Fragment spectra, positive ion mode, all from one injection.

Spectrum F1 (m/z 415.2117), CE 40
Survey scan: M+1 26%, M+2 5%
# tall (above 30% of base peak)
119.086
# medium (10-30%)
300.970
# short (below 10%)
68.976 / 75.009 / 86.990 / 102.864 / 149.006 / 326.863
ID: Tentatively Schizandrin, COc1cc2c(c(OC)c1OC)-c1c(cc(OC)c(OC)c1OC)CC(C)(O)C(C)C2 (C24H32O7, [M+H-H2O]+). (p = 0.52). It comes off at 0.1 min.
Peak assignments: 119.086 C9H11+
Candidates, with the chance of each: Schizandrin, COc1cc2c(c(OC)c1OC)-c1c(cc(OC)c(OC)c1OC)CC(C)(O)C(C)C2 as [M+H-H2O]+, p=52%; Dimethyldibenzylidene sorbitol, Cc1ccc(C2OC3COC(c4ccc(C)c(C)c4)OC3C(C(O)CO)O2)cc1C as [M+H]+, p=5%; not listed, p=43%

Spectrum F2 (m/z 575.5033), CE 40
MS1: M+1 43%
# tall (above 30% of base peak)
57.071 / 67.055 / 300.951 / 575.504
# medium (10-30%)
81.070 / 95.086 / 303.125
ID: Best ion formula, uncertain: C37H67O4+. This scan alone may not settle the call. (p = 0.72). It comes off at 0.1 min.
Peak assignments: 57.071 C4H9+; 67.055 C5H7+; 81.070 C6H9+; 95.086 C7H11+; 575.504 C37H67O4+ precursor

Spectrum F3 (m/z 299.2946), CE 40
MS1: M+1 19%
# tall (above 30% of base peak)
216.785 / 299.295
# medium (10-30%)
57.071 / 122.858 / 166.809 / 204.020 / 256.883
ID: Best ion formula, uncertain: C19H39O2+. It comes off at 0.1 min.

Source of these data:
Source: Triticum aestivum
Mass spectrometer: Thermo Q Exactive HF-X Orbitrap
Extract: 80% methanol
Strain: Zhoumai 22
Material: grain
Method: positive polarity, C18
This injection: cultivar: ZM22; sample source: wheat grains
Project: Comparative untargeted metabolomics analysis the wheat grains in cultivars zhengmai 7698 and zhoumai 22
